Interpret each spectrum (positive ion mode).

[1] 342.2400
(81.0693 11) C6H9+|(158.0565 18)|(159.0691 100)|(160.0708 30)|(162.0562 40) C9H8NO2+|(171.0965 11)|(172.0753 96) C11H10NO+|(173.0782 23)|(174.0523 12)|(175.0658 28)|(176.0679 21)|(183.0572 13)|(184.0735 30) C12H10NO+|(185.0748 14)|(186.0853 34)|(188.0700 30) C11H10NO2+|(198.0901 40) C13H12NO+|(200.1042 19)|(210.0900 24)|(223.0237 15)|(228.1359 17) C15H18NO+|(229.1443 12)|(230.1172 23) C14H16NO2+|(238.1207 13)|(245.1101 19)|(302.1990 13)|(324.2315 62) C22H30NO+|(340.2302 21)
Best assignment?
Tentative composition C22H32NO2+. Estimated probability 0.80. tR 307 s.

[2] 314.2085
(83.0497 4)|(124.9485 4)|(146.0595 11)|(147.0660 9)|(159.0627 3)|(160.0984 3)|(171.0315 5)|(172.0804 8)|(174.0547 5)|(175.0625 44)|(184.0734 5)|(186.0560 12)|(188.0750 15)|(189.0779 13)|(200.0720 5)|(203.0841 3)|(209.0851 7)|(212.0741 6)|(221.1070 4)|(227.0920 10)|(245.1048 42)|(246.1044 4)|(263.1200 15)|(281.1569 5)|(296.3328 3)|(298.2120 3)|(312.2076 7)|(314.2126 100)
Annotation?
Tentative composition C20H28NO2+. tR 309 s.

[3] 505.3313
(93.0685 3)|(95.0816 2)|(97.0626 3)|(109.1013 2)|(111.0816 5) C7H11O+|(135.1169 17) C10H15+|(136.1172 4)|(153.1272 100) C10H17O+|(154.1279 8)|(171.1369 34) C10H19O2+|(172.1425 3)
Identity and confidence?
[M+H]+ of C26H48O9; probably Rha-C10-C10, CCCCCCCC(CC(=O)O)OC(=O)CC(CCCCCCC)OC1OC(C)C(O)C(O)C1O or a near isomer. Class: Fatty Acyls. Estimated probability 0.79. tR 309 s.
Possible structures for C26H48O9 [M+H]+ (probability): Rha-C10-C10, CCCCCCCC(CC(=O)O)OC(=O)CC(CCCCCCC)OC1OC(C)C(O)C(O)C1O 0.79; something else 0.21

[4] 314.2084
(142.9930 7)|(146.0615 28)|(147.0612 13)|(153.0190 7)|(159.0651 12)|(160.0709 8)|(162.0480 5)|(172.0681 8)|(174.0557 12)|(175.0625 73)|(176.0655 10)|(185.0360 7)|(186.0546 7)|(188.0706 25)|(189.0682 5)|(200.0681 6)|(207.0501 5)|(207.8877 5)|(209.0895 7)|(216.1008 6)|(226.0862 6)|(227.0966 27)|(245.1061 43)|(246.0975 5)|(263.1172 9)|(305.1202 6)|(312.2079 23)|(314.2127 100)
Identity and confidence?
Tentative composition C20H28NO2+. tR 311 s.

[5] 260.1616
(104.0517 3)|(118.0636 4) C8H8N+|(129.0717 3)|(146.0599 10) C9H8NO+|(147.0652 18)|(175.0625 78)|(176.0638 4)|(184.0734 3)|(186.0505 4)|(188.0699 12) C11H10NO2+|(198.1972 5)|(257.1553 3)|(258.1478 3)|(260.1638 100) C16H22NO2+ (precursor)
Best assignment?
Likely formula C16H21NO2 ([M+H]+, ion C16H22NO2+). Estimated probability 0.77. tR 311 s.
Possible structures for C16H21NO2 [M+H]+ (probability): 2-heptyl-3-hydroxy-4(1H)-Quinolone, CCCCCCCc1nc2ccccc2c(O)c1O 0.25; something else 0.75

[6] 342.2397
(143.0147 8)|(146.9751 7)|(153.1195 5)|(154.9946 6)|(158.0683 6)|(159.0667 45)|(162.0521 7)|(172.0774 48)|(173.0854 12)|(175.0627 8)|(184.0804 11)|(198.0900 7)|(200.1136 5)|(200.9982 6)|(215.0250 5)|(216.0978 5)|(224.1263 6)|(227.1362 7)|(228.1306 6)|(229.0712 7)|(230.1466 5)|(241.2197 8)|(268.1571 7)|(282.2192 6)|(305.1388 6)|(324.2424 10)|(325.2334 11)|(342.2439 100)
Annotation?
Tentative composition C22H32NO2+. tR 315 s.

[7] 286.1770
(83.0847 2)|(119.0771 2)|(133.0488 3)|(146.0534 9)|(147.0690 8)|(158.0579 2)|(159.0680 4)|(160.0811 2)|(163.0723 2)|(172.0737 4) C11H10NO+|(174.0537 10) C10H8NO2+|(175.0627 45)|(184.0738 3) C12H10NO+|(186.0557 60) C11H8NO2+|(187.0604 8)|(188.0709 23) C11H10NO2+|(189.0786 5)|(196.1033 2)|(198.0956 2)|(200.0783 9)|(201.0732 5)|(202.0832 8)|(205.1310 2)|(257.1455 2)|(268.1648 2)|(277.8246 2)|(284.1792 2)|(286.1798 100) C18H24NO2+ (precursor)
Identity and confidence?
Likely formula C18H23NO2 ([M+H]+, ion C18H24NO2+). Estimated probability 0.74. tR 320 s.
Possible structures for C18H23NO2 [M+H]+ (probability): 1-hydroxy-2-(non-1-en-1-yl)quinolin-4-one, CCCCCCCC=Cc1cc(=O)c2ccccc2n1O 0.19; 1-hydroxy-2-[(E)-non-2-enyl]quinolin-4-one, CCCCCCC=CCc1cc(=O)c2ccccc2n1O 0.04; something else 0.77

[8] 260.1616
(91.0523 4) C7H7+|(144.0453 3) C9H6NO+|(146.0623 7)|(147.0660 18)|(148.0781 3)|(159.0035 3)|(159.0712 3)|(162.0562 3) C9H8NO2+|(174.0860 3)|(175.0631 43)|(176.0591 13)|(184.0735 4)|(186.0573 5)|(187.0517 3)|(188.0679 15)|(189.0709 5)|(200.1042 3)|(201.0792 3)|(213.1128 3)|(229.0707 4)|(258.1448 6)|(260.1642 100) C16H22NO2+ (precursor)
What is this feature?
[M+H]+ of C16H21NO2; best candidate, uncertain: 2-heptyl-3-hydroxy-4(1H)-Quinolone, CCCCCCCc1nc2ccccc2c(O)c1O. Estimated probability 0.52. tR 322 s.
Possible structures for C16H21NO2 [M+H]+ (probability): 2-heptyl-3-hydroxy-4(1H)-Quinolone, CCCCCCCc1nc2ccccc2c(O)c1O 0.52; something else 0.48

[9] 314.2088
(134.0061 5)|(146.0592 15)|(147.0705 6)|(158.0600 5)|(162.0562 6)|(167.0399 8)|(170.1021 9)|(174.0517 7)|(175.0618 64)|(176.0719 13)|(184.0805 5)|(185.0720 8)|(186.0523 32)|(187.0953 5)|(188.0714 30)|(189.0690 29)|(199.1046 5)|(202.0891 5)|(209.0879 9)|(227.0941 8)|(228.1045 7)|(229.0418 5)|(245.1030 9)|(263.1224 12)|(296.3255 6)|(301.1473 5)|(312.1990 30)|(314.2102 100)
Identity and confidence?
Tentative composition C20H28NO2+. tR 322 s.

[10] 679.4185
(83.0816 4)|(85.0265 10) C4H5O2+|(97.0980 7)|(111.0448 9) C6H7O2+|(121.0998 5) C9H13+|(129.0560 5) C6H9O3+|(135.1142 23)|(147.0658 6) C6H11O4+|(153.0558 8) C8H9O3+|(153.1263 100) C10H17O+|(154.1339 6)|(163.1474 52) C12H19+|(164.1508 8)|(171.1385 73) C10H19O2+|(172.1397 9)|(181.1585 72) C12H21O+|(182.1602 10)|(183.0670 4) C9H11O4+|(189.1474 6) C10H21O3+|(199.1692 93) C12H23O2+|(200.1723 8)|(201.0748 8) C9H13O5+|(211.0983 4) C11H15O4+|(217.1844 5)|(239.0890 15) C12H15O5+|(257.1023 6) C12H17O6+|(275.1111 13) C12H19O7+|(293.1256 10) C12H21O8+
What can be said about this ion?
[M+H]+ of C34H62O13; a weak lead is CCCCCCCCCC(CC(=O)OC(CCCCCCC)CC(=O)O)OC1OC(C)C(O)C(O)C1OC1OC(C)C(O)C(O)C1O or something close to it. Class: Fatty Acyls. Estimated probability 0.52. tR 324 s.
Possible structures for C34H62O13 [M+H]+ (probability): CCCCCCCCCC(CC(=O)OC(CCCCCCC)CC(=O)O)OC1OC(C)C(O)C(O)C1OC1OC(C)C(O)C(O)C1O 0.18; CCCCCCCCCC(CC(=O)O)OC(=O)CC(CCCCCCC)OC1OC(C)C(O)C(O)C1OC1OC(C)C(O)C(O)C1O 0.14; something else 0.68

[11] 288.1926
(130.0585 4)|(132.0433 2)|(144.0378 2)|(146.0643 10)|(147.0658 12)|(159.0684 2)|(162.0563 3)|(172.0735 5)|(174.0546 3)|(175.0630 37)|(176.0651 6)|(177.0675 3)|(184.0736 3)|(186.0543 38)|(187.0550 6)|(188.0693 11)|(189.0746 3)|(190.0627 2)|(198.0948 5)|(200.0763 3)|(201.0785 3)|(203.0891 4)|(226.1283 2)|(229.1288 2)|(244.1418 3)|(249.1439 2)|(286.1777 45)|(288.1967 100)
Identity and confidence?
Ion formula C18H26NO2+; adduct and structure open. tR 338 s.

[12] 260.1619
(136.0872 4)|(140.0340 4)|(146.0598 4) C9H8NO+|(147.0594 9)|(148.0583 4)|(159.0674 9)|(162.0477 5)|(171.0461 4)|(172.0813 7)|(175.0625 43)|(176.0707 13) C10H10NO2+|(186.0588 9)|(188.0666 5)|(189.0792 5)|(200.1037 4)|(209.0929 3)|(258.1457 13)|(260.1646 100) C16H22NO2+ (precursor)
Identity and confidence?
Likely formula C16H21NO2 ([M+H]+, ion C16H22NO2+). Estimated probability 0.72. tR 345 s.
Possible structures for C16H21NO2 [M+H]+ (probability): 2-heptyl-3-hydroxy-4(1H)-Quinolone, CCCCCCCc1nc2ccccc2c(O)c1O 0.23; something else 0.77

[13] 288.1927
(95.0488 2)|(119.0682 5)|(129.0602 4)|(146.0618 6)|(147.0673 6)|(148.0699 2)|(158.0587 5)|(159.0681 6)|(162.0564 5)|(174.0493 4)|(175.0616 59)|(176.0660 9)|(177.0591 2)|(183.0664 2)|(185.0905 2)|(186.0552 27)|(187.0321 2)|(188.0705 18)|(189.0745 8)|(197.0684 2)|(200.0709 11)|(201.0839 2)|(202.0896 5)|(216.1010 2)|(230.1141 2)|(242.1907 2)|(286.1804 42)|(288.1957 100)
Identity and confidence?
Tentative composition C18H26NO2+. tR 357 s.

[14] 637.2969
(81.0347 7) C5H5O+|(91.0522 7)|(141.0694 6) C11H9+|(147.1126 26)|(175.0168 7)|(189.1620 8)|(219.0055 6)|(239.0485 7)|(273.0001 7)|(281.1698 6)|(284.1167 6)|(295.1010 13)|(314.2163 6)|(337.0238 81)|(338.0050 9)|(367.4234 7)|(393.0851 60)|(394.0894 13)|(413.0486 8) C7H14N6NaO13+|(450.1445 7) C13H25N5NaO11+|(469.1107 14) C11H22N6NaO13+|(525.1791 46) C15H30N6NaO13+|(526.1945 20)|(581.2392 100) C19H38N6NaO13+|(582.2430 39)|(583.2592 12)|(634.4187 9)|(637.2994 21) C23H46N6NaO13+ (precursor)
What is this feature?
[M+Na]+ of C23H46N6O13; a weak lead is Neomycin, NCC1OC(OC2C(CO)OC(OC3C(O)C(N)CC(N)C3OC3OC(CN)C(O)C(O)C3N)C2O)C(N)C(O)C1O or something close to it. A better scan would help confirm this. Estimated probability 0.69. tR 369 s.
Possible structures for C23H46N6O13 [M+Na]+ (probability): Neomycin, NCC1OC(OC2C(CO)OC(OC3C(O)C(N)CC(N)C3OC3OC(CN)C(O)C(O)C3N)C2O)C(N)C(O)C1O 0.36; something else 0.64

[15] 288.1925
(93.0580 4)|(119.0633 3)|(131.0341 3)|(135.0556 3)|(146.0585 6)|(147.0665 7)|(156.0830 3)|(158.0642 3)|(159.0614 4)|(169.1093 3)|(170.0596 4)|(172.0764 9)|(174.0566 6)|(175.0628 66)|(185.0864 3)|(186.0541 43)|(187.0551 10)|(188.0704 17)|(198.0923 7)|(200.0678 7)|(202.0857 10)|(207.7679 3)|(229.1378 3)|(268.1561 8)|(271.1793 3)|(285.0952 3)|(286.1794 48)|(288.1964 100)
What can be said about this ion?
Ion formula C18H26NO2+; adduct and structure open. tR 370 s.

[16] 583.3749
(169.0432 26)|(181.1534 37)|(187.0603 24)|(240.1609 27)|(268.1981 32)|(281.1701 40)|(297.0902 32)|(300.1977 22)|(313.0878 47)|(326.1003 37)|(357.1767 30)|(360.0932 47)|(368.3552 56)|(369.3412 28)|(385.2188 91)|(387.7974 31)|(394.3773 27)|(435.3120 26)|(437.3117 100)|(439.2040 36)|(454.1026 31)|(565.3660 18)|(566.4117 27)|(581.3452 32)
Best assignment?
Tentative composition C30H54NaO9+. What was isolated is the M+2 isotope of that ion. tR 374 s.

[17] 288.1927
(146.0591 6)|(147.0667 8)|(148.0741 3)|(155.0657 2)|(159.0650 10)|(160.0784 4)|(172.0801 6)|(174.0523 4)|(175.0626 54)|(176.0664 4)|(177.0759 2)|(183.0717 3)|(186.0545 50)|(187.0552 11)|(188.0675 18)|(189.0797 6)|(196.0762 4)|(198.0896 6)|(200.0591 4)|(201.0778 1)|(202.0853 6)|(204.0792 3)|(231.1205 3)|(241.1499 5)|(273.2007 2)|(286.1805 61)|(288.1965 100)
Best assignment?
Ion formula C18H26NO2+; adduct and structure open. tR 378 s.

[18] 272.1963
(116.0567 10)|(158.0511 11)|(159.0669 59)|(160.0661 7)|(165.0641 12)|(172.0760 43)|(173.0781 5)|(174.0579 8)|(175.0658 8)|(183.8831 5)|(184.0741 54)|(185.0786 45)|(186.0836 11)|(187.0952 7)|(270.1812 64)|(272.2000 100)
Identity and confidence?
Probably not a sample metabolite as such: magnesium adduct ion, MgC13H27N3Na+. A better scan would help confirm this. Estimated probability 0.59. tR 399 s.

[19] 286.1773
(91.0523 4)|(146.0594 19) C9H8NO+|(147.0679 16)|(155.0656 5)|(159.0649 16)|(161.0758 4)|(162.0561 7) C9H8NO2+|(163.0557 5)|(167.0766 5)|(172.0788 11)|(174.0580 5)|(175.0614 46)|(183.0665 4)|(184.0734 7)|(186.0564 82) C11H8NO2+|(187.0653 9)|(188.0635 17)|(189.0796 4)|(193.0670 5)|(198.0881 9)|(200.0720 9) C12H10NO2+|(201.0701 14)|(202.0838 6) C12H12NO2+|(210.1269 4) C15H16N+|(226.1089 5)|(254.7181 5)|(256.1851 5)|(286.1812 100) C18H24NO2+ (precursor)
What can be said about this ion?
Likely formula C18H23NO2 ([M+H]+, ion C18H24NO2+). Estimated probability 0.74. tR 407 s.
Possible structures for C18H23NO2 [M+H]+ (probability): 1-hydroxy-2-(non-1-en-1-yl)quinolin-4-one, CCCCCCCC=Cc1cc(=O)c2ccccc2n1O 0.19; 1-hydroxy-2-[(E)-non-2-enyl]quinolin-4-one, CCCCCCC=CCc1cc(=O)c2ccccc2n1O 0.04; something else 0.77

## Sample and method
Species: Pseudomonas aeruginosa
Acquired on: microTOF LC
Sample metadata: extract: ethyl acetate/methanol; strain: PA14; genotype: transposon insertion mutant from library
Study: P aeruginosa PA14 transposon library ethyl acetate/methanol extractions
